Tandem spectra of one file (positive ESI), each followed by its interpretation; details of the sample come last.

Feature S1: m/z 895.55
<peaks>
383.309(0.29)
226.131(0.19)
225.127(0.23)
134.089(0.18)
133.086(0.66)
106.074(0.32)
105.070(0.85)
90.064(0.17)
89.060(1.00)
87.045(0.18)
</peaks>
Fragments with one fitting formula: 133.086 C6H13O3+, 105.070 C8H9+, 89.060 C4H9O2+, 87.045 C4H7O2+. Often a marker: 133.086 (polyethylene glycol unit), 89.060 (polyethylene glycol unit); isomers are possible. Formula: undetermined. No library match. Retention 16.8 min.

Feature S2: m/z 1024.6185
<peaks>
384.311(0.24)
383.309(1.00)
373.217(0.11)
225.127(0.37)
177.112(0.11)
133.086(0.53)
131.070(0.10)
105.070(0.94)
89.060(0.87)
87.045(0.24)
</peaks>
Fragments with one fitting formula: 133.086 C6H13O3+, 131.070 C6H11O3+, 105.070 C8H9+, 89.060 C4H9O2+, 87.045 C4H7O2+. Often a marker: 133.086 (polyethylene glycol unit), 89.060 (polyethylene glycol unit); isomers are possible. Formula: undetermined. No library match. Retention 16.8 min.

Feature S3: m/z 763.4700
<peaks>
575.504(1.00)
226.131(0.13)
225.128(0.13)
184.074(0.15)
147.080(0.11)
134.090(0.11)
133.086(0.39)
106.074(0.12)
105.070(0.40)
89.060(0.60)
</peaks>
Fragments with one fitting formula: 133.086 C6H13O3+, 105.070 C8H9+, 89.060 C4H9O2+. Often a marker: 133.086 (polyethylene glycol unit), 89.060 (polyethylene glycol unit); isomers are possible. Formula: undetermined. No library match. Retention 16.8 min.

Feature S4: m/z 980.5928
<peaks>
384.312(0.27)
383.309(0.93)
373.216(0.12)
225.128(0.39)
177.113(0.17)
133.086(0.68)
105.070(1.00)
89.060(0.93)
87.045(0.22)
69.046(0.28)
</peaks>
Fragments with one fitting formula: 133.086 C6H13O3+, 105.070 C8H9+, 89.060 C4H9O2+, 87.045 C4H7O2+, 69.046 C3H5N2+. Often a marker: 133.086 (polyethylene glycol unit), 89.060 (polyethylene glycol unit); isomers are possible. Formula: undetermined. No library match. Retention 16.8 min.

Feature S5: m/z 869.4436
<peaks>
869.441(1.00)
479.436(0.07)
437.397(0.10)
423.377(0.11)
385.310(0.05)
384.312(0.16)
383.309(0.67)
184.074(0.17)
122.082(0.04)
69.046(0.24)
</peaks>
Fragments with one fitting formula: 122.082 C4H12NO3+, 69.046 C3H5N2+. Formula: undetermined. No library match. Retention 16.9 min.

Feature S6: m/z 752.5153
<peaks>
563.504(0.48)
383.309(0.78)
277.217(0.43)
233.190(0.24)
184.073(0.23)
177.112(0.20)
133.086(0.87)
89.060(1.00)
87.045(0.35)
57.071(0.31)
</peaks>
Fragments with one fitting formula: 133.086 C6H13O3+, 89.060 C4H9O2+, 87.045 C4H7O2+. Often a marker: 133.086 (polyethylene glycol unit), 89.060 (polyethylene glycol unit); isomers are possible. Formula: undetermined. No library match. Retention 16.8 min.

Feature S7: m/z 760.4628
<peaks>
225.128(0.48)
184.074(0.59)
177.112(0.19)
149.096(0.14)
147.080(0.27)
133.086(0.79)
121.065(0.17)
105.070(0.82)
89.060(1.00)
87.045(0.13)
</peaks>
Fragments with one fitting formula: 133.086 C6H13O3+, 121.065 C8H9O+, 105.070 C8H9+, 89.060 C4H9O2+, 87.045 C4H7O2+. Often a marker: 133.086 (polyethylene glycol unit), 89.060 (polyethylene glycol unit); isomers are possible. Formula: undetermined. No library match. Retention 16.9 min.

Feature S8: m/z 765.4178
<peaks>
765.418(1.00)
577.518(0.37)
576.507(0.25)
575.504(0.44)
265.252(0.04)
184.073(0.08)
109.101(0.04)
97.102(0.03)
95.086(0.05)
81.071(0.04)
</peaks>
Fragments with one fitting formula: 109.101 C8H13+, 97.102 C7H13+, 95.086 C7H11+, 81.071 C6H9+. Formula: undetermined. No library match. Retention 16.9 min.

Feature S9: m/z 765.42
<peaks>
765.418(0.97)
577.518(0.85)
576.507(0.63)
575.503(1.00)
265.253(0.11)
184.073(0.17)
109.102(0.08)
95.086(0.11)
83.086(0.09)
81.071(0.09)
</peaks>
Fragments with one fitting formula: 109.102 C8H13+, 95.086 C7H11+, 83.086 C6H11+, 81.071 C6H9+. Formula: undetermined. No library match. Retention 16.8 min.

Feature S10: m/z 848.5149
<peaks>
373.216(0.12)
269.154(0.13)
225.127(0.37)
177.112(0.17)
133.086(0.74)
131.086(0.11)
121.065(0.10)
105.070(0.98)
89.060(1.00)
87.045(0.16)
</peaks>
Fragments with one fitting formula: 133.086 C6H13O3+, 131.086 C10H11+, 121.065 C8H9O+, 105.070 C8H9+, 89.060 C4H9O2+, 87.045 C4H7O2+. Often a marker: 133.086 (polyethylene glycol unit), 89.060 (polyethylene glycol unit); isomers are possible. Formula: undetermined. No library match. Retention 16.9 min.

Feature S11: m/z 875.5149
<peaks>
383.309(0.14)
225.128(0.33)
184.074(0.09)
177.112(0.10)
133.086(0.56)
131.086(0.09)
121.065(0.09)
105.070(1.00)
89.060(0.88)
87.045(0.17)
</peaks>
Fragments with one fitting formula: 133.086 C6H13O3+, 131.086 C10H11+, 121.065 C8H9O+, 105.070 C8H9+, 89.060 C4H9O2+, 87.045 C4H7O2+. Often a marker: 133.086 (polyethylene glycol unit), 89.060 (polyethylene glycol unit); isomers are possible. Formula: undetermined. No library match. Retention 16.8 min.

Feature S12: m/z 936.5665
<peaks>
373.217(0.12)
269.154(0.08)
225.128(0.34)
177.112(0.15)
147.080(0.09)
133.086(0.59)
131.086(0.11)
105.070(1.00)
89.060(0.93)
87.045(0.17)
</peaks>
Fragments with one fitting formula: 133.086 C6H13O3+, 131.086 C10H11+, 105.070 C8H9+, 89.060 C4H9O2+, 87.045 C4H7O2+. Often a marker: 133.086 (polyethylene glycol unit), 89.060 (polyethylene glycol unit); isomers are possible. Formula: undetermined. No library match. Retention 16.8 min.

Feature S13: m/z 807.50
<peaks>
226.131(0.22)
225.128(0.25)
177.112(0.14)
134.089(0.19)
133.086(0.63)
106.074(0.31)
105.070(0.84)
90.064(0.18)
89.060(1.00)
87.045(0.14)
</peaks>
Fragments with one fitting formula: 133.086 C6H13O3+, 105.070 C8H9+, 89.060 C4H9O2+, 87.045 C4H7O2+. Often a marker: 133.086 (polyethylene glycol unit), 89.060 (polyethylene glycol unit); isomers are possible. Formula: undetermined. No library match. Retention 16.9 min.

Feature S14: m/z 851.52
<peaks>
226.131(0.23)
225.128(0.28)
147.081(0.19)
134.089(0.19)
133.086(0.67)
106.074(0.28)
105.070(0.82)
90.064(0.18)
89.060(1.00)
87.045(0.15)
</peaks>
Fragments with one fitting formula: 133.086 C6H13O3+, 105.070 C8H9+, 89.060 C4H9O2+, 87.045 C4H7O2+. Often a marker: 133.086 (polyethylene glycol unit), 89.060 (polyethylene glycol unit); isomers are possible. Formula: undetermined. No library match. Retention 16.8 min.

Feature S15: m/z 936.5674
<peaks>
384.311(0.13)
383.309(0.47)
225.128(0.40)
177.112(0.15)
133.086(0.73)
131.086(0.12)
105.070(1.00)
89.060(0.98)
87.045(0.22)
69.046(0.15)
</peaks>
Fragments with one fitting formula: 133.086 C6H13O3+, 131.086 C10H11+, 105.070 C8H9+, 89.060 C4H9O2+, 87.045 C4H7O2+, 69.046 C3H5N2+. Often a marker: 133.086 (polyethylene glycol unit), 89.060 (polyethylene glycol unit); isomers are possible. Formula: undetermined. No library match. Retention 16.9 min.

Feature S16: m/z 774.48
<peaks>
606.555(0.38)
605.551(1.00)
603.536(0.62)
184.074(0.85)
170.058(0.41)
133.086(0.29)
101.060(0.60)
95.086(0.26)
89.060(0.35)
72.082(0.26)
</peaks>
Fragments with one fitting formula: 133.086 C6H13O3+, 101.060 C5H9O2+, 95.086 C7H11+, 89.060 C4H9O2+, 72.082 C4H10N+. Often a marker: 133.086 (polyethylene glycol unit), 89.060 (polyethylene glycol unit); isomers are possible. Formula: undetermined. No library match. Retention 16.9 min.

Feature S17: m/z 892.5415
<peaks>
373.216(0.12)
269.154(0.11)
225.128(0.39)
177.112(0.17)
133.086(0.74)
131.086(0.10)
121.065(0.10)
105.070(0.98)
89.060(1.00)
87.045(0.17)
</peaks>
Fragments with one fitting formula: 133.086 C6H13O3+, 131.086 C10H11+, 121.065 C8H9O+, 105.070 C8H9+, 89.060 C4H9O2+, 87.045 C4H7O2+. Often a marker: 133.086 (polyethylene glycol unit), 89.060 (polyethylene glycol unit); isomers are possible. Formula: undetermined. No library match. Retention 16.8 min.

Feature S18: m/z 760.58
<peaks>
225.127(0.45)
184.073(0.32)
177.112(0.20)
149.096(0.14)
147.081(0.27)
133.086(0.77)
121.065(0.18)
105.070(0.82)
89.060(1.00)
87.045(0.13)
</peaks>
Fragments with one fitting formula: 133.086 C6H13O3+, 121.065 C8H9O+, 105.070 C8H9+, 89.060 C4H9O2+, 87.045 C4H7O2+. Often a marker: 133.086 (polyethylene glycol unit), 89.060 (polyethylene glycol unit); isomers are possible. Formula: undetermined. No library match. Retention 16.9 min.

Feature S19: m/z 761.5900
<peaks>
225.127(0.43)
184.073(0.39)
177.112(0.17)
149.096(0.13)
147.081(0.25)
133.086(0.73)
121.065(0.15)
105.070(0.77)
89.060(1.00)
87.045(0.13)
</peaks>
Fragments with one fitting formula: 133.086 C6H13O3+, 121.065 C8H9O+, 105.070 C8H9+, 89.060 C4H9O2+, 87.045 C4H7O2+. Often a marker: 133.086 (polyethylene glycol unit), 89.060 (polyethylene glycol unit); isomers are possible. Formula: undetermined. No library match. Retention 16.8 min.

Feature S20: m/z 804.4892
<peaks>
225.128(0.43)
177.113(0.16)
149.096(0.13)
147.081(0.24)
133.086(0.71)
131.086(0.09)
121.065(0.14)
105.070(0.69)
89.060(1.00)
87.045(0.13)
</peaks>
Fragments with one fitting formula: 149.096 C10H13O+, 133.086 C6H13O3+, 131.086 C10H11+, 121.065 C8H9O+, 105.070 C8H9+, 89.060 C4H9O2+, 87.045 C4H7O2+. Often a marker: 133.086 (polyethylene glycol unit), 89.060 (polyethylene glycol unit); isomers are possible. Formula: undetermined. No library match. Retention 16.8 min.

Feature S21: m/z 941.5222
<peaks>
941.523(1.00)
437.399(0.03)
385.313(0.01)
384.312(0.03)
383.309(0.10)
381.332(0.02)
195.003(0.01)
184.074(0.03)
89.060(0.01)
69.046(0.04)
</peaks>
Fragments with one fitting formula: 89.060 C4H9O2+, 69.046 C3H5N2+. Formula: undetermined. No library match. Retention 16.8 min.

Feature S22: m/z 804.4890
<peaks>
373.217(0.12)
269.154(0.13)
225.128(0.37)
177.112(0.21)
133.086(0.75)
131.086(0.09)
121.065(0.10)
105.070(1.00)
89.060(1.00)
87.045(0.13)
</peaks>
Fragments with one fitting formula: 133.086 C6H13O3+, 131.086 C10H11+, 121.065 C8H9O+, 105.070 C8H9+, 89.060 C4H9O2+, 87.045 C4H7O2+. Often a marker: 133.086 (polyethylene glycol unit), 89.060 (polyethylene glycol unit); isomers are possible. Formula: undetermined. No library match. Retention 16.9 min.

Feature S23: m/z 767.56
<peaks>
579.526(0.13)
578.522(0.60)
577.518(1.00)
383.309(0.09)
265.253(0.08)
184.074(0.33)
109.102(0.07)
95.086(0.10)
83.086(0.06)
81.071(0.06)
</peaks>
Best ion formula, uncertain: C40H81NO10P+. Likely class: Glycerophospholipids. What was isolated is the M+1 isotope of that ion. Confidence 0.86. Retention 16.8 min.

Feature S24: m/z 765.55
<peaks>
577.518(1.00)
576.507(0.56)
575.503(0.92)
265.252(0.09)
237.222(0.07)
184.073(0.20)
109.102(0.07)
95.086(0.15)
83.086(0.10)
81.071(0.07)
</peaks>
Fragments with one fitting formula: 109.102 C8H13+, 95.086 C7H11+, 83.086 C6H11+, 81.071 C6H9+. Formula: undetermined. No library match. Retention 16.8 min.

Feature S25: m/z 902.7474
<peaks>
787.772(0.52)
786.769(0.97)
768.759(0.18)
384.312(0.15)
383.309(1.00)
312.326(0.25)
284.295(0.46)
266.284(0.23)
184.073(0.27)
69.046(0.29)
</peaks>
Fragments with one fitting formula: 69.046 C3H5N2+. Formula: undetermined. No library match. Retention 16.8 min.

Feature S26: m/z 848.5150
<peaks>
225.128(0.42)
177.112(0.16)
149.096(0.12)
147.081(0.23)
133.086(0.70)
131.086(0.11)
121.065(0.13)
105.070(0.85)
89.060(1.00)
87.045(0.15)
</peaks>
Fragments with one fitting formula: 149.096 C10H13O+, 133.086 C6H13O3+, 131.086 C10H11+, 121.065 C8H9O+, 105.070 C8H9+, 89.060 C4H9O2+, 87.045 C4H7O2+. Often a marker: 133.086 (polyethylene glycol unit), 89.060 (polyethylene glycol unit); isomers are possible. Formula: undetermined. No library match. Retention 16.8 min.

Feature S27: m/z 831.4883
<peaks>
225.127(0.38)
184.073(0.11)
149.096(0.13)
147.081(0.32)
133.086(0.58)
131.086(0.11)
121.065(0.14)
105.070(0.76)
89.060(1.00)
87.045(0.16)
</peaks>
Fragments with one fitting formula: 133.086 C6H13O3+, 131.086 C10H11+, 121.065 C8H9O+, 105.070 C8H9+, 89.060 C4H9O2+, 87.045 C4H7O2+. Often a marker: 133.086 (polyethylene glycol unit), 89.060 (polyethylene glycol unit); isomers are possible. Formula: undetermined. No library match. Retention 16.8 min.

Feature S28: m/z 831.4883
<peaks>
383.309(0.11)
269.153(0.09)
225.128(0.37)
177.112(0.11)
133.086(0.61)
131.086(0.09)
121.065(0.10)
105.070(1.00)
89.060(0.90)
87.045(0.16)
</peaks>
Fragments with one fitting formula: 133.086 C6H13O3+, 131.086 C10H11+, 121.065 C8H9O+, 105.070 C8H9+, 89.060 C4H9O2+, 87.045 C4H7O2+. Often a marker: 133.086 (polyethylene glycol unit), 89.060 (polyethylene glycol unit); isomers are possible. Formula: undetermined. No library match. Retention 16.9 min.

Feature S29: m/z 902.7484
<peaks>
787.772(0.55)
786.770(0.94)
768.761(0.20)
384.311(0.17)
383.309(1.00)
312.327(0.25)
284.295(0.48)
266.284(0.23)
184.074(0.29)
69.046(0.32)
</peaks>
Fragments with one fitting formula: 69.046 C3H5N2+. Formula: undetermined. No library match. Retention 16.9 min.

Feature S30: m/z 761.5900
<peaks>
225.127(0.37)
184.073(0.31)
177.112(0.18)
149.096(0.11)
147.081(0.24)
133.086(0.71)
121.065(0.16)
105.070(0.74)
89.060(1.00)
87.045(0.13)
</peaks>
Fragments with one fitting formula: 133.086 C6H13O3+, 121.065 C8H9O+, 105.070 C8H9+, 89.060 C4H9O2+, 87.045 C4H7O2+. Often a marker: 133.086 (polyethylene glycol unit), 89.060 (polyethylene glycol unit); isomers are possible. Formula: undetermined. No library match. Retention 16.9 min.

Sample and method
Sample origin: Nostoc punctiforme
MS platform: Q Exactive
Preparation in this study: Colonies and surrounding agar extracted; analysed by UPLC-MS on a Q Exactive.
Strain: ATCC 29133 (PCC 73102)
Genotype: pks2 knockout
Title: Nostoc punctiforme ATCC 29133
